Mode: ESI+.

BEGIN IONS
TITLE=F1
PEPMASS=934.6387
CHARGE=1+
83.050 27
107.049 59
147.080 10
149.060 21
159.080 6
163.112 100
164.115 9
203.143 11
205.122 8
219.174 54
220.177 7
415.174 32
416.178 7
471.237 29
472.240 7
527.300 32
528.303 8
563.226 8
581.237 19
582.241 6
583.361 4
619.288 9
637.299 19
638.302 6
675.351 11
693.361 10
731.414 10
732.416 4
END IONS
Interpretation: [M+NH4]+ of C56H84O10, probably CC(C)(C)c1cc(CCC(=O)OCC(CO)(COC(=O)CCc2cc(C(C)(C)C)c(O)c(C(C)(C)C)c2)COC(=O)CCc2cc(C(C)(C)C)c(O)c(C(C)(C)C)c2)cc(C(C)(C)C)c1O. Observed at 223 s.
Chance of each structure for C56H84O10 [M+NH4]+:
CC(C)(C)c1cc(CCC(=O)OCC(CO)(COC(=O)CCc2cc(C(C)(C)C)c(O)c(C(C)(C)C)c2)COC(=O)CCc2cc(C(C)(C)C)c(O)c(C(C)(C)C)c2)cc(C(C)(C)C)c1O 0.75
none of these 0.25
Annotated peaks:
581.237 = C32H37O10+
527.300 = C31H43O7+
471.237 = C27H35O7+
415.174 = C23H27O7+
219.174 = C15H23O+ from *Cc1cc(C(C)(C)C)c(O)c(C(C)(C)C)c1
205.122 = C13H17O2+
203.143 = C14H19O+
163.112 = C11H15O+
159.080 = C11H11O+
149.060 = C9H9O2+
147.080 = C10H11O+
107.049 = C7H7O+ hydroxybenzyl
83.050 = C5H7O+

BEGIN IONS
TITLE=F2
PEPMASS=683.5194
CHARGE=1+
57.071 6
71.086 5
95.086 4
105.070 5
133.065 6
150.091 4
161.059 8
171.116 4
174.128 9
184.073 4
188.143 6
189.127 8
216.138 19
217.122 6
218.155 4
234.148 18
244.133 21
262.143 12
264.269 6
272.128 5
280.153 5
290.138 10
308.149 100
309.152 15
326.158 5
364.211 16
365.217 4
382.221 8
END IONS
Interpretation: Ion formula probably C38H71N2O8+. Observed at 232 s.
Annotated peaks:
308.149 = C16H22NO5+
272.128 = C16H18NO3+
264.269 = C18H34N+
262.143 = C15H20NO3+
244.133 = C15H18NO2+
234.148 = C14H20NO2+
218.155 = C14H20NO+
216.138 = C14H18NO+
189.127 = C13H17O+
188.143 = C13H18N+
174.128 = C12H16N+
161.059 = C10H9O2+
133.065 = C9H9O+
105.070 = C8H9+
71.086 = C5H11+
57.071 = C4H9+

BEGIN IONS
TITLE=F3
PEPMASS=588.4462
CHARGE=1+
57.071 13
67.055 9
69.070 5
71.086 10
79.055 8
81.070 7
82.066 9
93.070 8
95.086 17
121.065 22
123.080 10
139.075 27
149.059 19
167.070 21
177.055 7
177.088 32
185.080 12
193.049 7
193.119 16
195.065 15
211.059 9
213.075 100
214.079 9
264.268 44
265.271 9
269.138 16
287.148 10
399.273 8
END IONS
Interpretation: Fragments with one fitting formula: 121.065 C8H9O+, 95.086 C7H11+, 93.070 C7H9+, 82.066 C5H8N+, 81.070 C6H9+, 79.055 C6H7+, 71.086 C5H11+, 67.055 C5H7+, 57.071 C4H9+. Observed at 227 s.

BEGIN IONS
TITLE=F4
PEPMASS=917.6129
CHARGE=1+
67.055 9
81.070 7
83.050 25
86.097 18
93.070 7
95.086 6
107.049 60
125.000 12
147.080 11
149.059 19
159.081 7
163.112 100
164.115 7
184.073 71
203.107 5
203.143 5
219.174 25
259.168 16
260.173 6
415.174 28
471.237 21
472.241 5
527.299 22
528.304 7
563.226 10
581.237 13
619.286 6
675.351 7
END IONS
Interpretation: Fragments with one fitting formula: 107.049 C7H7O+, 95.086 C7H11+, 93.070 C7H9+, 86.097 C5H12N+, 83.050 C5H7O+, 81.070 C6H9+, 67.055 C5H7+. Observed at 224 s.

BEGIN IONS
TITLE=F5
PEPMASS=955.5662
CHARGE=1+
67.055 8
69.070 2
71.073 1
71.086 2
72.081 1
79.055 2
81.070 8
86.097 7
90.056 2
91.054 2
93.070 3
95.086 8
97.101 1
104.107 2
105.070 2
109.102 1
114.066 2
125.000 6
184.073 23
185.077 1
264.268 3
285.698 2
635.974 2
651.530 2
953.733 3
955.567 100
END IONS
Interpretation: Fragments with one fitting formula: 114.066 C4H8N3O+, 109.102 C8H13+, 105.070 C8H9+, 104.107 C5H14NO+, 97.101 C7H13+, 95.086 C7H11+, 93.070 C7H9+, 91.054 C7H7+, 90.056 C3H8NO2+, 86.097 C5H12N+, 81.070 C6H9+, 79.055 C6H7+, 72.081 C4H10N+, 71.086 C5H11+, 69.070 C5H9+, 67.055 C5H7+. Observed at 226 s.

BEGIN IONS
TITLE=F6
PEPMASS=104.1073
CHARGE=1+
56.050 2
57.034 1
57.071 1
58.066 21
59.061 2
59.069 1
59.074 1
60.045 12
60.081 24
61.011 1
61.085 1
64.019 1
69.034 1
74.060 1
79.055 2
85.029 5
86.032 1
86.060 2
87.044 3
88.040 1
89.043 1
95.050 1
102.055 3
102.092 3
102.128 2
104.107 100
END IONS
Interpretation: Ion formula probably C5H14NO+. Observed at 226 s.
Annotated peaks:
104.107 = C5H14NO+ precursor
60.081 = C3H10N+ (loss of C2H4O)
60.045 = C2H6NO+ (loss of C3H8)
58.066 = C3H8N+ (loss of C2H6O)
56.050 = C3H6N+ (loss of C2H8O)

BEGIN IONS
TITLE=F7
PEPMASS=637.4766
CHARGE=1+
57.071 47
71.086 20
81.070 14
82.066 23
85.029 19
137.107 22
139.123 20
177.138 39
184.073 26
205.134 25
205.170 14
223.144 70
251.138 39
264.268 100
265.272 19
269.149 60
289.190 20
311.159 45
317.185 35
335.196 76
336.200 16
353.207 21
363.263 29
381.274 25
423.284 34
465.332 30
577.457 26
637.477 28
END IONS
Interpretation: Precursor loses C2H4O2 to 577.457. Fragments with one fitting formula: 139.123 C8H15N2+, 137.107 C8H13N2+, 85.029 C4H5O2+, 82.066 C5H8N+, 81.070 C6H9+, 71.086 C5H11+, 57.071 C4H9+. Observed at 221 s.

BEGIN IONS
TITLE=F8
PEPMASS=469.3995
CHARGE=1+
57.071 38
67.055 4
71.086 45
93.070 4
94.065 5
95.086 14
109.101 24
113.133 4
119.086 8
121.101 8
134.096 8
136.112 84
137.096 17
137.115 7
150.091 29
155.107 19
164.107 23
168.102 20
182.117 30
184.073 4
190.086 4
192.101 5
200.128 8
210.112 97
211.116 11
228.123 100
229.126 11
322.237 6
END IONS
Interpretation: Candidate ion formulas, none certain: C27H53N2O4+ (score 0.79, explains 91%). Assuming C27H53N2O4+: fragments: 228.123 C11H18NO4+, 210.112 C11H16NO3+, 200.128 C10H18NO3+, 192.101 C11H14NO2+, 182.117 C10H16NO2+, 168.102 C9H14NO2+, 164.107 C10H14NO+, 155.107 C9H15O2+, 150.091 C9H12NO+, 137.096 C9H13O+, 136.112 C9H14N+, 134.096 C9H12N+, 121.101 C9H13+, 119.086 C9H11+, 113.133 C8H17+, 109.101 C8H13+, 95.086 C7H11+, 94.065 C6H8N+, 71.086 C5H11+, 67.055 C5H7+, 57.071 C4H9+. Observed at 219 s.

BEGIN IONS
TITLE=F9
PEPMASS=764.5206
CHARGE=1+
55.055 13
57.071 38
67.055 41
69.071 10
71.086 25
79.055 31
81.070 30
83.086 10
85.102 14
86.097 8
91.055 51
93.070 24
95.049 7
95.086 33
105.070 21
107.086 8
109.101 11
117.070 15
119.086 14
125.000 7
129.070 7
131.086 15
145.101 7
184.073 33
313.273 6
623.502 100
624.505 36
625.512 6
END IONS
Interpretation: The ion is C43H75NO8P+. Likely class: Glycerophospholipids. Observed at 225 s.
Annotated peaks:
313.273 = C19H37O3+
184.073 = C5H15NO4P+
145.101 = C11H13+
131.086 = C10H11+
129.070 = C10H9+
125.000 = C2H6O4P+
119.086 = C9H11+
117.070 = C9H9+
109.101 = C8H13+
107.086 = C8H11+
105.070 = C8H9+
95.086 = C7H11+
95.049 = C6H7O+
93.070 = C7H9+
91.055 = C7H7+
86.097 = C5H12N+
85.102 = C6H13+
83.086 = C6H11+
81.070 = C6H9+
79.055 = C6H7+
71.086 = C5H11+
69.071 = C5H9+
67.055 = C5H7+
57.071 = C4H9+
55.055 = C4H7+

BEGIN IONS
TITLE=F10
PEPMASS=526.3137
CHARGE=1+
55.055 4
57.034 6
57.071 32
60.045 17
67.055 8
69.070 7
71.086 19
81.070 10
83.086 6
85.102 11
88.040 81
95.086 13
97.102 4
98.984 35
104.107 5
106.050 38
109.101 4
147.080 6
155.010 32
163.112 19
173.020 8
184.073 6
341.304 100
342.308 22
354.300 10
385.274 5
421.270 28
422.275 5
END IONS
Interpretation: The ion is C24H49NO9P+. Observed at 229 s.
Annotated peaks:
354.300 = C21H40NO3+
184.073 = C5H15NO4P+
173.020 = C3H10O6P+
163.112 = C11H15O+
155.010 = C3H8O5P+
147.080 = C10H11O+
109.101 = C8H13+
106.050 = C3H8NO3+
104.107 = C5H14NO+
98.984 = H4O4P+
97.102 = C7H13+
95.086 = C7H11+
88.040 = C3H6NO2+
85.102 = C6H13+
83.086 = C6H11+
81.070 = C6H9+
71.086 = C5H11+
69.070 = C5H9+
67.055 = C5H7+
60.045 = C2H6NO+
57.071 = C4H9+
57.034 = C3H5O+
55.055 = C4H7+

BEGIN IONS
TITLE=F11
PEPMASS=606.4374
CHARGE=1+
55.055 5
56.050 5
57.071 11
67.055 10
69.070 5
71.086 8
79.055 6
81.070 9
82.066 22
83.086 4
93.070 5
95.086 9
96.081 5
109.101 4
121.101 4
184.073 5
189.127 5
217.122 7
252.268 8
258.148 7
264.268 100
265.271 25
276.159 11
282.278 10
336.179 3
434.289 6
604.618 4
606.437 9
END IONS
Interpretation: Fragments with one fitting formula: 95.086 C7H11+, 93.070 C7H9+, 82.066 C5H8N+, 81.070 C6H9+, 79.055 C6H7+, 71.086 C5H11+, 67.055 C5H7+, 57.071 C4H9+, 55.055 C4H7+. Observed at 222 s.

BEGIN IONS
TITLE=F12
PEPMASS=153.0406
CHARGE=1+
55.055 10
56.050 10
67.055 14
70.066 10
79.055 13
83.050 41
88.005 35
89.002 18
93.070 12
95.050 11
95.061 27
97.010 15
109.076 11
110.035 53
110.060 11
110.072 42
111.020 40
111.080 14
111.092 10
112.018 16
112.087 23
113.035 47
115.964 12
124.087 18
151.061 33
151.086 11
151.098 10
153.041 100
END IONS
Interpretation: Ion formula probably C5H5N4O2+. A better scan would help confirm this. Observed at 229 s.

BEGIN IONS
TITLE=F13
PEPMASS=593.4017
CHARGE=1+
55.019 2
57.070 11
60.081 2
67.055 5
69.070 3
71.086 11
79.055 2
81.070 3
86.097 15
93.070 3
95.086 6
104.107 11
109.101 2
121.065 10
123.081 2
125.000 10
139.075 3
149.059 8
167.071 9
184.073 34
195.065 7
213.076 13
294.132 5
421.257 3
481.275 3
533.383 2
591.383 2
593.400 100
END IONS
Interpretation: Fragments with one fitting formula: 123.081 C8H11O+, 121.065 C8H9O+, 109.101 C8H13+, 104.107 C5H14NO+, 95.086 C7H11+, 93.070 C7H9+, 86.097 C5H12N+, 81.070 C6H9+, 79.055 C6H7+, 71.086 C5H11+, 69.070 C5H9+, 67.055 C5H7+, 60.081 C3H10N+, 57.070 C4H9+, 55.019 C3H3O+. Observed at 228 s.

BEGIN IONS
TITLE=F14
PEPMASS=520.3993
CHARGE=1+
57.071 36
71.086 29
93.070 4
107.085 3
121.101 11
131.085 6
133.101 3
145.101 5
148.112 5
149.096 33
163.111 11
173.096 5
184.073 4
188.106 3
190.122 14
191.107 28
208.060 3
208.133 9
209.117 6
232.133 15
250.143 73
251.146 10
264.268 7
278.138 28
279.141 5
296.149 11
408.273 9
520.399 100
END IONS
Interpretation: Ion formula probably C31H54NO5+. Observed at 226 s.
Annotated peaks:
520.399 = C31H54NO5+ precursor
296.149 = C15H22NO5+
232.133 = C14H18NO2+
209.117 = C12H17O3+
208.133 = C12H18NO2+
208.060 = C10H10NO4+
191.107 = C12H15O2+
190.122 = C12H16NO+
188.106 = C12H14NO+
173.096 = C12H13O+
163.111 = C11H15O+
149.096 = C10H13O+
148.112 = C10H14N+
145.101 = C11H13+
131.085 = C10H11+
121.101 = C9H13+
107.085 = C8H11+
93.070 = C7H9+
71.086 = C5H11+
57.071 = C4H9+

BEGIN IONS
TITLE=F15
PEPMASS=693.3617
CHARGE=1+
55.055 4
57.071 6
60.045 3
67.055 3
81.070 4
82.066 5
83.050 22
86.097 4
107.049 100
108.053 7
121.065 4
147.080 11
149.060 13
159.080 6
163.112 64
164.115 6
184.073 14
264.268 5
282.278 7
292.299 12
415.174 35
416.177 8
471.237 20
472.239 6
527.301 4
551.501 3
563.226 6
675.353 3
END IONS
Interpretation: Fragments with one fitting formula: 107.049 C7H7O+, 83.050 C5H7O+, 57.071 C4H9+. Observed at 224 s.

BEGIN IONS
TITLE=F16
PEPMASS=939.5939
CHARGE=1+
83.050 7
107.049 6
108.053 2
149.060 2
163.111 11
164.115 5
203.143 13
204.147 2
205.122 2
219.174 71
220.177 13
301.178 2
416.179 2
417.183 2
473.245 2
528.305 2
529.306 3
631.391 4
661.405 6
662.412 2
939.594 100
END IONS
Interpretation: [M+Na]+ of C56H84O10; best candidate, uncertain: CC(C)(C)c1cc(CCC(=O)OCC(CO)(COC(=O)CCc2cc(C(C)(C)C)c(O)c(C(C)(C)C)c2)COC(=O)CCc2cc(C(C)(C)C)c(O)c(C(C)(C)C)c2)cc(C(C)(C)C)c1O. Observed at 223 s.
Chance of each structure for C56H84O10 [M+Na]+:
CC(C)(C)c1cc(CCC(=O)OCC(CO)(COC(=O)CCc2cc(C(C)(C)C)c(O)c(C(C)(C)C)c2)COC(=O)CCc2cc(C(C)(C)C)c(O)c(C(C)(C)C)c2)cc(C(C)(C)C)c1O 0.65
none of these 0.35
Annotated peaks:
939.594 = C56H84NaO10+ precursor
219.174 = C15H23O+
203.143 = C14H19O+
163.111 = C11H15O+
107.049 = C7H7O+
83.050 = C5H7O+

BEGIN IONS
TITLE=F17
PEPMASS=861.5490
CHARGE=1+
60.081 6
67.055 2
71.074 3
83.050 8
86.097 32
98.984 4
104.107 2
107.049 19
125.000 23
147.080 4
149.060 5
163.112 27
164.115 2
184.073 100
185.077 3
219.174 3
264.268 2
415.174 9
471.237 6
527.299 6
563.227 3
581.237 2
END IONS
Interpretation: Fragments with one fitting formula: 107.049 C7H7O+, 86.097 C5H12N+, 83.050 C5H7O+, 60.081 C3H10N+. Observed at 224 s.

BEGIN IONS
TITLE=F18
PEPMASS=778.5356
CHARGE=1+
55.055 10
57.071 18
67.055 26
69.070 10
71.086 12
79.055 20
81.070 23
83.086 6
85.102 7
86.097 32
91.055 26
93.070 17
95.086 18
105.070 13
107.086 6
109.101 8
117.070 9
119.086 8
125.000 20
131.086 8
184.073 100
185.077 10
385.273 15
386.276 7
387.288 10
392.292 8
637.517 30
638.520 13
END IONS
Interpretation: Ion formula probably C44H77NO8P+. Observed at 227 s.
Annotated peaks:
392.292 = C20H43NO4P+
385.273 = C18H42O6P+
184.073 = C5H15NO4P+
131.086 = C10H11+
125.000 = C2H6O4P+
119.086 = C9H11+
117.070 = C9H9+
109.101 = C8H13+
107.086 = C8H11+
105.070 = C8H9+
95.086 = C7H11+
93.070 = C7H9+
91.055 = C7H7+
86.097 = C5H12N+
85.102 = C6H13+
83.086 = C6H11+
81.070 = C6H9+
79.055 = C6H7+
71.086 = C5H11+
69.070 = C5H9+
67.055 = C5H7+
57.071 = C4H9+
55.055 = C4H7+

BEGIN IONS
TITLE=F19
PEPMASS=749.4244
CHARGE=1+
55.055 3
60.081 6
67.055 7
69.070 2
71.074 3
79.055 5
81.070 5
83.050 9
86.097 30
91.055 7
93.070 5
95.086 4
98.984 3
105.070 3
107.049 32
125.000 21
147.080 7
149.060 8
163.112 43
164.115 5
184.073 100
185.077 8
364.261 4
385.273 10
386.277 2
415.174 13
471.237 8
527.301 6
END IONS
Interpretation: Fragments with one fitting formula: 107.049 C7H7O+, 91.055 C7H7+, 86.097 C5H12N+, 83.050 C5H7O+, 79.055 C6H7+, 67.055 C5H7+, 60.081 C3H10N+. Observed at 224 s.

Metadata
Mass spectrometer: Q Exactive Plus
Run type: blank
Method: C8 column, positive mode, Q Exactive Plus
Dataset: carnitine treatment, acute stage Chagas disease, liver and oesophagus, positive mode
